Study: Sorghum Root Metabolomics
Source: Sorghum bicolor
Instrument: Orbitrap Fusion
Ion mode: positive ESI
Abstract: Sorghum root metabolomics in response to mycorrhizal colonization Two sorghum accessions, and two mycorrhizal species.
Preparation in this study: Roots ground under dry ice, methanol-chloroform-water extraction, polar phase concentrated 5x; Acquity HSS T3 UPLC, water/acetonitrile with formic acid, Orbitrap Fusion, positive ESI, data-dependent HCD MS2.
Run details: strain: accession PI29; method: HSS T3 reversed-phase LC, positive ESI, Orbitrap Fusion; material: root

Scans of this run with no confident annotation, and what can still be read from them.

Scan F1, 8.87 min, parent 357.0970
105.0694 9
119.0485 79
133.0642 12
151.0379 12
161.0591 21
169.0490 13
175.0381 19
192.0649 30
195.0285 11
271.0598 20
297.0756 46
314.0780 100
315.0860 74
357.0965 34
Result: Likely formula C19H16O7 ([M+H]+, ion C19H17O7+). Confidence 0.73.
Fragment ions: 357.0965 = C19H17O7+ (precursor); 314.0780 = C17H14O6+•; 271.0598 = C15H11O5+ (loss of C4H6O2); 195.0285 = C9H7O5+ (loss of C10H10O2); 175.0381 = C10H7O3+ (loss of C9H10O4); 169.0490 = C8H9O4+ (loss of C11H8O3); 161.0591 = C10H9O2+ (loss of C9H8O5); 151.0379 = C8H7O3+; 133.0642 = C9H9O+; 119.0485 = C8H7O+; 105.0694 = C8H9+

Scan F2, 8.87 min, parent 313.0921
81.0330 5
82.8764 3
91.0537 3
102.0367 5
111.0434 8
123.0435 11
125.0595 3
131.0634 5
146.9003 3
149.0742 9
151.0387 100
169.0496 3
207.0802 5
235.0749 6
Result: Best ion formula, uncertain: C14H17O8+. Confidence 0.76.
Fragment ions: 151.0387 = C8H7O3+ (loss of C6H10O5); 123.0435 = C7H7O2+ (loss of C7H10O6); 111.0434 = C6H7O2+; 81.0330 = C5H5O+

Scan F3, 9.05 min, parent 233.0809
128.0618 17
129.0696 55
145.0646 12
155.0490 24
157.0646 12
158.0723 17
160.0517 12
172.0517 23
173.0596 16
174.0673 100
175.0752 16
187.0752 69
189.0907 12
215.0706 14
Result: Likely formula C13H12O4 ([M+H]+, ion C13H13O4+). Confidence 0.75.
Fragment ions: 189.0907 = C12H13O2+ (loss of CO2); 187.0752 = C12H11O2+ (loss of CH2O2); 175.0752 = C11H11O2+ (loss of C2H2O2); 174.0673 = C11H10O2+•; 173.0596 = C11H9O2+ (loss of C2H4O2); 172.0517 = C11H8O2+•; 160.0517 = C10H8O2+•; 158.0723 = C11H10O+•; 157.0646 = C11H9O+ (loss of C2H4O3); 155.0490 = C11H7O+ (loss of C2H6O3); 145.0646 = C10H9O+ (loss of C3H4O3); 129.0696 = C10H9+ (loss of C3H4O4); 128.0618 = C10H8+•

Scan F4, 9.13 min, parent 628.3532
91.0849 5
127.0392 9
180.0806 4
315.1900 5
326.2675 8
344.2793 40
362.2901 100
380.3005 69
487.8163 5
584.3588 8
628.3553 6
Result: Best ion formula, uncertain: C28H54NO14+.

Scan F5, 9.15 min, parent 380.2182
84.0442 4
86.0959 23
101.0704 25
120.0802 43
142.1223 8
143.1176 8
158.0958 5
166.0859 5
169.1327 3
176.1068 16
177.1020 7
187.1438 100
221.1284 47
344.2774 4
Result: Likely formula C19H29N3O5 ([M+H]+, ion C19H30N3O5+). Confidence 0.97.
Fragment ions: 221.1284 = C12H17N2O2+ (loss of C7H13NO3); 187.1438 = C9H19N2O2+ (loss of C10H11NO3); 177.1020 = C10H13N2O+; 176.1068 = C11H14NO+; 166.0859 = C9H12NO2+; 158.0958 = C11H12N+; 143.1176 = C7H15N2O+; 142.1223 = C8H16NO+; 120.0802 = C8H10N+; 101.0704 = C4H9N2O+; 86.0959 = C5H12N+; 84.0442 = C4H6NO+
Candidates for C19H29N3O5 [M+H]+, with the chance of each: 0.16 Thr-Phe-Ile, CCC(C)C(NC(=O)C(Cc1ccccc1)NC(=O)C(N)C(C)O)C(=O)O; 0.05 Thr-Phe-Leu, CC(C)CC(NC(=O)C(Cc1ccccc1)NC(=O)C(N)C(C)O)C(=O)O; 0.79 something else

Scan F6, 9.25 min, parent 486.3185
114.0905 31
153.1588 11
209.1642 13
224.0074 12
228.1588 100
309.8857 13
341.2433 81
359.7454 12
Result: [M+H]+ of C24H43N3O7; best candidate, uncertain: O=C(O)CCCCCNC(=O)CCCCCNC(=O)CCCCCNC(=O)CCCCC(=O)O. Confidence 0.69.
Fragment ions: 228.1588 = C12H22NO3+; 209.1642 = C12H21N2O+; 114.0905 = C6H12NO+
Candidates for C24H43N3O7 [M+H]+, with the chance of each: 0.69 O=C(O)CCCCCNC(=O)CCCCCNC(=O)CCCCCNC(=O)CCCCC(=O)O; 0.31 something else

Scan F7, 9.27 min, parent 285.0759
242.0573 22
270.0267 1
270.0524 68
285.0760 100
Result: Likely formula C16H12O5 ([M+H]+, ion C16H13O5+).

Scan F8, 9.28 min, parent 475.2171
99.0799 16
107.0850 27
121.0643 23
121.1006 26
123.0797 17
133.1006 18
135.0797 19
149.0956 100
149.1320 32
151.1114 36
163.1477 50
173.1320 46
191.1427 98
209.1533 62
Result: Likely formula C22H34O11 ([M+H]+, ion C22H35O11+). Confidence 0.85.
Fragment ions: 209.1533 = C13H21O2+; 191.1427 = C13H19O+; 173.1320 = C13H17+; 163.1477 = C12H19+; 151.1114 = C10H15O+; 149.1320 = C11H17+; 149.0956 = C10H13O+; 135.0797 = C9H11O+; 133.1006 = C10H13+; 123.0797 = C8H11O+; 121.1006 = C9H13+; 121.0643 = C8H9O+; 107.0850 = C8H11+; 99.0799 = C6H11O+

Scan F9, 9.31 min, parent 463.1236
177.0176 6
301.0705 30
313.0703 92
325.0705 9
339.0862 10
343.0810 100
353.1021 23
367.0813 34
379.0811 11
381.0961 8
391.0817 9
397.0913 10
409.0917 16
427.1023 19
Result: Composition C22H23O11+; not identified further.

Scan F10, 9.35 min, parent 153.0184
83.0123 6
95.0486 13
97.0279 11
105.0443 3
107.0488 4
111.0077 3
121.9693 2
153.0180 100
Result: Best ion formula, uncertain: C7H5O4+. May be an in-source fragment.

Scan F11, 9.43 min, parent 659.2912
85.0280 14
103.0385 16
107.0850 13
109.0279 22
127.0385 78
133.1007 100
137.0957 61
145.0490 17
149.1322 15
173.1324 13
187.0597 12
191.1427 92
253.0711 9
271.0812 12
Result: Likely formula C31H46O15 ([M+H]+, ion C31H47O15+). Confidence 0.85.
Fragment ions: 191.1427 = C13H19O+; 187.0597 = C8H11O5+; 173.1324 = C13H17+; 149.1322 = C11H17+; 145.0490 = C6H9O4+; 137.0957 = C9H13O+; 133.1007 = C10H13+; 127.0385 = C6H7O3+; 109.0279 = C6H5O2+; 107.0850 = C8H11+; 103.0385 = C4H7O3+; 85.0280 = C4H5O2+

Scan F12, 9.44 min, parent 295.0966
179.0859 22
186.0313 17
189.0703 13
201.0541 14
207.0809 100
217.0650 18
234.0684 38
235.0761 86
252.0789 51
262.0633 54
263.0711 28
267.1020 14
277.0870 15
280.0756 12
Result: Composition C18H15O4+; not identified further. This scan alone may not settle the call.

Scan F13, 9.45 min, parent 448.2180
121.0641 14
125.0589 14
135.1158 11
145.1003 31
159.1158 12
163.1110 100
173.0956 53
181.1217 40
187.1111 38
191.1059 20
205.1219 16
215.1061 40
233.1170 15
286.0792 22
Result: Likely formula C20H30O10 ([M+NH4]+, ion C20H34NO10+). Confidence 0.86.
Fragment ions: 233.1170 = C14H17O3+; 215.1061 = C14H15O2+; 205.1219 = C13H17O2+; 191.1059 = C12H15O2+; 187.1111 = C13H15O+; 181.1217 = C11H17O2+; 173.0956 = C12H13O+; 163.1110 = C11H15O+; 159.1158 = C12H15+; 145.1003 = C11H13+; 135.1158 = C10H15+; 125.0589 = C7H9O2+; 121.0641 = C8H9O+
Candidates for C20H30O10 [M+NH4]+, with the chance of each: 0.27 CC(C=CC(=O)O)=CC=CCC(OC1OC(CO)C(O)C(O)C1O)C(C)CC(=O)O; 0.16 CC(=O)OC(C)CC(CC(CC1CC(OC(C)=O)CC(=O)O1)OC(C)=O)OC(C)=O; 0.03 CC(=O)OCC(OC(C)=O)C(OC(C)=O)C1OC(C(=O)O)=C(CCCO)C(C)C1C; 0.54 something else

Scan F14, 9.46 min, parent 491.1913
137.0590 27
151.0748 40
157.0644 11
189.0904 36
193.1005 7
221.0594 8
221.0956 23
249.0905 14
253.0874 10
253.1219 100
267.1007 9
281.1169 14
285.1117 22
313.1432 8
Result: Best ion formula, uncertain: C25H31O10+. Confidence 0.78.
Fragment ions: 285.1117 = C17H17O4+; 281.1169 = C18H17O3+; 267.1007 = C17H15O3+; 253.1219 = C17H17O2+; 249.0905 = C17H13O2+; 221.0956 = C16H13O+; 221.0594 = C15H9O2+; 193.1005 = C15H13+; 189.0904 = C12H13O2+; 157.0644 = C11H9O+; 151.0748 = C9H11O2+; 137.0590 = C8H9O2+

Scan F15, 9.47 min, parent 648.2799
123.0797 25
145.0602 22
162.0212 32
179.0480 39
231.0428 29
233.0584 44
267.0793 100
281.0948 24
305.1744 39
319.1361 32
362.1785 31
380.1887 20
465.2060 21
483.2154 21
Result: Low-mass fragments fit 145.0602 C5H9N2O3+, 123.0797 C8H11O+.

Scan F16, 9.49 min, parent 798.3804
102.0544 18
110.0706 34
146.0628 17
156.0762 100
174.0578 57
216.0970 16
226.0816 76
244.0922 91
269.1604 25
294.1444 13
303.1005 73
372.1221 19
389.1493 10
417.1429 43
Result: Low-mass fragments fit 156.0762 C6H10N3O2+, 110.0706 C5H8N3+, 102.0544 C4H8NO2+. Commonly read as 110.0706 (histidine immonium), though other structures fit.

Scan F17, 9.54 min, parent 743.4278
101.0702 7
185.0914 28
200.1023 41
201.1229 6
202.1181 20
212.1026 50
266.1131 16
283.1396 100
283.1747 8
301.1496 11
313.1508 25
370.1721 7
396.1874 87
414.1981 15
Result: Low-mass fragments fit 101.0702 C4H9N2O+.

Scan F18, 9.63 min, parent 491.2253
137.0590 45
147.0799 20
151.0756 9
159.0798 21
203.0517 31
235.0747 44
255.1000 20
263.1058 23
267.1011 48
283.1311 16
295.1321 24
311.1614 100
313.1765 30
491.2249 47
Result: Likely formula C24H36O9 ([M+Na]+, ion C24H36NaO9+). Confidence 0.84.
Fragment ions: 491.2249 = C24H36NaO9+ (precursor); 313.1765 = C18H26NaO3+ (loss of C6H10O6); 267.1011 = C17H15O3+; 263.1058 = C18H15O2+; 255.1000 = C16H15O3+; 235.0747 = C16H11O2+; 203.0517 = C6H12NaO6+; 159.0798 = C11H11O+; 151.0756 = C9H11O2+; 147.0799 = C10H11O+; 137.0590 = C8H9O2+

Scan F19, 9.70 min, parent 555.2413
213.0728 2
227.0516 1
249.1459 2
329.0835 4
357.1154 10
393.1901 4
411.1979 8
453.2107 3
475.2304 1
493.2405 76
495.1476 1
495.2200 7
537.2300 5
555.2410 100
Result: Likely formula C25H40O12 ([M+Na]+, ion C25H40NaO12+).

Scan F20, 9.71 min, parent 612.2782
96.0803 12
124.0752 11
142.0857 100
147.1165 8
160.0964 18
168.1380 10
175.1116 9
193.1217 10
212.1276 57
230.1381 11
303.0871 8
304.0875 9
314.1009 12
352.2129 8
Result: Low-mass fragments fit 168.1380 C10H18NO+, 160.0964 C7H14NO3+, 147.1165 C11H15+, 142.0857 C7H12NO2+, 124.0752 C7H10NO+, 96.0803 C6H10N+.

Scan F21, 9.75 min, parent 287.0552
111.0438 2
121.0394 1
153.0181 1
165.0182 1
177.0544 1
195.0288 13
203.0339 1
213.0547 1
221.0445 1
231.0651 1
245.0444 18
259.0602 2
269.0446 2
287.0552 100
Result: Composition C15H11O6+; not identified further.

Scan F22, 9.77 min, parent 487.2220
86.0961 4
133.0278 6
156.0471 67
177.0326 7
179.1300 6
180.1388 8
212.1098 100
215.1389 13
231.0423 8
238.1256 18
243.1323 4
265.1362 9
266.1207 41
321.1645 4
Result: Formula candidates: C21H35N4O7S+ (78% of fragment height).

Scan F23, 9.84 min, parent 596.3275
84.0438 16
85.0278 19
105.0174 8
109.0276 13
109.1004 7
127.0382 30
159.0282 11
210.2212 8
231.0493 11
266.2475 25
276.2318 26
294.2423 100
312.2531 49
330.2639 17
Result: Likely formula C27H49NO13 ([M+H]+, ion C27H50NO13+). Confidence 0.74.
Fragment ions: 294.2423 = C18H32NO2+; 276.2318 = C18H30NO+; 266.2475 = C17H32NO+; 231.0493 = C9H11O7+; 210.2212 = C14H28N+; 159.0282 = C6H7O5+; 127.0382 = C6H7O3+; 109.1004 = C8H13+; 109.0276 = C6H5O2+; 105.0174 = C3H5O4+; 85.0278 = C4H5O2+; 84.0438 = C4H6NO+

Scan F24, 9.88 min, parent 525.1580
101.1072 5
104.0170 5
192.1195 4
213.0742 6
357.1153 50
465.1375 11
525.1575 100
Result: Likely formula C22H30O13 ([M+Na]+, ion C22H30NaO13+).

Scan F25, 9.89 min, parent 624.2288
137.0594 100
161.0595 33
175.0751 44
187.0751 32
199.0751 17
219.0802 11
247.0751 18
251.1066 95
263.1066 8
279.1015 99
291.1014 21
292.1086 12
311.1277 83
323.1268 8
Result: Likely formula C29H34O14 ([M+NH4]+, ion C29H38NO14+).

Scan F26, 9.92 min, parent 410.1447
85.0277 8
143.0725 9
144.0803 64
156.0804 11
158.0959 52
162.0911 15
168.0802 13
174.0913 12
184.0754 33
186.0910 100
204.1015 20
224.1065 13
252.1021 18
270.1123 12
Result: Low-mass fragments fit 168.0802 C12H10N+, 158.0959 C11H12N+, 156.0804 C11H10N+, 144.0803 C10H10N+, 85.0277 C4H5O2+. Formula candidates: C20H23ClF2N3O2+ (97% of fragment height); C19H23F2N3O3P+ (97% of fragment height).

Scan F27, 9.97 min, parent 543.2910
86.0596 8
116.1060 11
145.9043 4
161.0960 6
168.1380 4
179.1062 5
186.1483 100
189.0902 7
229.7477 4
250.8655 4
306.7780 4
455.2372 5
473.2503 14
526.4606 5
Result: Low-mass fragments fit 116.1060 C6H14NO+, 86.0596 C4H8NO+. Formula candidates: C26H43N2O10+ (61% of fragment height).

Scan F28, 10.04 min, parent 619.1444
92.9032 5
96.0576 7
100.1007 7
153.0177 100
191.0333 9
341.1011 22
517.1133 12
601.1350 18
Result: Likely formula C32H26O13 ([M+H]+, ion C32H27O13+). Confidence 0.87.
Fragment ions: 341.1011 = C19H17O6+; 191.0333 = C10H7O4+; 153.0177 = C7H5O4+

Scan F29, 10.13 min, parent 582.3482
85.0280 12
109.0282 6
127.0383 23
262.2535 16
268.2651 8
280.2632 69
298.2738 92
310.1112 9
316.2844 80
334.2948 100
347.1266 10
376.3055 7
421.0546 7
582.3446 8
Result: Low-mass fragments fit 127.0383 C6H7O3+, 109.0282 C6H5O2+, 85.0280 C4H5O2+.
